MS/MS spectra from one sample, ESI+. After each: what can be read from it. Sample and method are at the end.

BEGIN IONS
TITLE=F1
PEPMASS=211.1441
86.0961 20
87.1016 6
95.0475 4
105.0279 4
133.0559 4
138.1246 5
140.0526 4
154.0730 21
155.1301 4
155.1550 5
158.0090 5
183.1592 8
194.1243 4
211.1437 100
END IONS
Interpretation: C11H19N2O2+; most likely C11H18N2O2 as [M+H]+. No structure assigned. Eluted at 3.3 min.

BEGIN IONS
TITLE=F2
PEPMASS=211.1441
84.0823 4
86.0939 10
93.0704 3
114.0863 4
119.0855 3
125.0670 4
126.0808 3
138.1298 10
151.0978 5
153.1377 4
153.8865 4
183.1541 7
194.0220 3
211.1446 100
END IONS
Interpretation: Ion formula C11H19N2O2+; adduct and structure open. Eluted at 3.0 min.

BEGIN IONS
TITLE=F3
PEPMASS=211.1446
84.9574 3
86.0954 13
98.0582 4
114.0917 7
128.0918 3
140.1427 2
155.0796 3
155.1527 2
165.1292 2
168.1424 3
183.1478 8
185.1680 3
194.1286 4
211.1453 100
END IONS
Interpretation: Low-mass fragments fit 140.1427 C9H18N+, 114.0917 C6H12NO+, 86.0954 C5H12N+. Formula candidates: C11H19N2O2+ (42% of fragment height). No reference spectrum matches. Eluted at 3.2 min.

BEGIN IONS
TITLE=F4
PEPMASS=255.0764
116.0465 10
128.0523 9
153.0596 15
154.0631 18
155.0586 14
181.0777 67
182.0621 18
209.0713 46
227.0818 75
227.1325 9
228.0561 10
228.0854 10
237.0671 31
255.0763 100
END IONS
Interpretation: Ion formula C14H11N2O3+; adduct and structure open. A better scan would help confirm this. Eluted at 3.1 min.

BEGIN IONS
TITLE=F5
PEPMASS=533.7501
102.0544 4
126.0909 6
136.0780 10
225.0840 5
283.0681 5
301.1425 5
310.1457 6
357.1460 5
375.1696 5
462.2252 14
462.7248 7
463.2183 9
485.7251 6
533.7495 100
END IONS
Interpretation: Low-mass fragments fit 102.0544 C4H8NO2+. Formula: undetermined. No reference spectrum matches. Eluted at 3.1 min.

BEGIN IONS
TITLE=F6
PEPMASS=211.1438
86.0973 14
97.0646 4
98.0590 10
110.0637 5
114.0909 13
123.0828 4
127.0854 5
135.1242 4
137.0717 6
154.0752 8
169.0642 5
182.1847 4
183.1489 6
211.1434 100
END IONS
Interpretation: [M+H]+ of C11H18N2O2; a weak lead is Cyclo(proline-leucine), CC(C)CC1NC(=O)C2CCCN2C1=O or something close to it. Estimated probability 0.65. Eluted at 3.1 min.
Candidates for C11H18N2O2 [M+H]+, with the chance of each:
  43% Cyclo(proline-leucine), CC(C)CC1NC(=O)C2CCCN2C1=O
  4% CCCCC1NC(=O)C2CCCN2C1=O
  53% not listed
Peak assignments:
  86.0973 C5H12N+ loss of C6H7NO2
  97.0646 C6H9O+ loss of C5H10N2O
  98.0590 C5H8NO+ loss of C6H11NO
  114.0909 C6H12NO+ loss of C5H7NO
  127.0854 C6H11N2O+ loss of C5H8O
  183.1489 C10H19N2O+ loss of CO
  211.1434 precursor

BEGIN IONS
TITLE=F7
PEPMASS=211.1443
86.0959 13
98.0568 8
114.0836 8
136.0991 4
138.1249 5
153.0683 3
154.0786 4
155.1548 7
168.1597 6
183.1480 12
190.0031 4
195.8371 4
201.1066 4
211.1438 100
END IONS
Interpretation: [M+H]+ of C11H18N2O2; a weak lead is Cyclo(proline-leucine), CC(C)CC1NC(=O)C2CCCN2C1=O or something close to it. Eluted at 3.3 min.

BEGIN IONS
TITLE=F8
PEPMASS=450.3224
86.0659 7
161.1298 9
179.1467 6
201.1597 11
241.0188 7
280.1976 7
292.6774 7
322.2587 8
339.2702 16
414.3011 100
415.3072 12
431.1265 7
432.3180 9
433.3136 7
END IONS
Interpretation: [M+H]+ of C26H43NO5; best candidate, uncertain: glycodeoxycholic acid, CC(CCC(=O)NCC(=O)O)C1CCC2C3CCC4CC(O)CCC4(C)C3CC(O)C12C. Estimated probability 0.57. Eluted at 3.3 min.
Candidates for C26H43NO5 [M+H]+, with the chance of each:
  57% glycodeoxycholic acid, CC(CCC(=O)NCC(=O)O)C1CCC2C3CCC4CC(O)CCC4(C)C3CC(O)C12C
  7% Glycohyodeoxycholic acid, CC(CCC(=O)NCC(=O)O)C1CCC2C3CC(O)C4CC(O)CCC4(C)C3CCC12C
  36% not listed
Peak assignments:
  322.2587 C16H36NO5+ loss of C10H8
  414.3011 C26H40NO3+ loss of 2 H2O

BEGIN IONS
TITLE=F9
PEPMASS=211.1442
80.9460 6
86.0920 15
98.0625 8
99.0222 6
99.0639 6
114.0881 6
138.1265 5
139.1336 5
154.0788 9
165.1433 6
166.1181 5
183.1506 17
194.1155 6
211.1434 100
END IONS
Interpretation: Ion formula C11H19N2O2+; adduct and structure open. Eluted at 3.2 min.

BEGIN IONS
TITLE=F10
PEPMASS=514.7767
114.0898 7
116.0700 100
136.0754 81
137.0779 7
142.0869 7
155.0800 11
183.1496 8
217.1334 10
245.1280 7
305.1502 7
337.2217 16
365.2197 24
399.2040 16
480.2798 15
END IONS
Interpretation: Low-mass fragments fit 142.0869 C7H12NO2+, 116.0700 C5H10NO2+. Formula: undetermined. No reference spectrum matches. Eluted at 3.0 min.

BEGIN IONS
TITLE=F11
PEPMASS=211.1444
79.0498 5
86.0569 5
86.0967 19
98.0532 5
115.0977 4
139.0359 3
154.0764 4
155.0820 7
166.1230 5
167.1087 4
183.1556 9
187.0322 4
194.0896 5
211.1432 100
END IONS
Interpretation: C11H19N2O2+; most likely C11H18N2O2 as [M+H]+. No structure assigned. Eluted at 3.3 min.

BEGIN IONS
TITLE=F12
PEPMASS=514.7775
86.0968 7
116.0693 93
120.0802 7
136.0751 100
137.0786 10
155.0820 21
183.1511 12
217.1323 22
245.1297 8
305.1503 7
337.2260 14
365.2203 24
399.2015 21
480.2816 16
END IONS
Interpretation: Low-mass fragments fit 120.0802 C8H10N+, 116.0693 C5H10NO2+, 86.0968 C5H12N+. Formula: undetermined. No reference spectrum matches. Eluted at 3.0 min.

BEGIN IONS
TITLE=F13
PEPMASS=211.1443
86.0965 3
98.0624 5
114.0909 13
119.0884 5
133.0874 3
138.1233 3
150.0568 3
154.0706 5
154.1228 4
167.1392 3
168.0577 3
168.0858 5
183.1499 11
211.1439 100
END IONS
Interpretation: [M+H]+ of C11H18N2O2; a weak lead is Cyclo(proline-leucine), CC(C)CC1NC(=O)C2CCCN2C1=O or something close to it. Eluted at 3.0 min.

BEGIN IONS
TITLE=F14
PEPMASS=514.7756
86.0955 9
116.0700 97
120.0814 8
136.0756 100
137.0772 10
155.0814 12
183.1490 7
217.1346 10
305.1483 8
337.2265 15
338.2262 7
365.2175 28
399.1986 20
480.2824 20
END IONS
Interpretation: Low-mass fragments fit 120.0814 C8H10N+, 116.0700 C5H10NO2+, 86.0955 C5H12N+. Formula: undetermined. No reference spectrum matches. Eluted at 3.0 min.

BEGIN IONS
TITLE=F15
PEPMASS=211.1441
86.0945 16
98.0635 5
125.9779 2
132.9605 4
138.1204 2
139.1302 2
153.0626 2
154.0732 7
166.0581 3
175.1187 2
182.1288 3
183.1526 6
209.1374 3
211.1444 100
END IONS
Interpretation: C11H19N2O2+; most likely C11H18N2O2 as [M+H]+. No structure assigned. Eluted at 3.2 min.

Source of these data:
Species named by the depositors: Homo sapiens
MS platform: maXis
Method: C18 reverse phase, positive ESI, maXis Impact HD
Setting: anaerobic
Extract: SPE, 100% methanol elution
Medium: reinforced clostridial medium
Material: culture supernatant
Title: HMP cultures full set
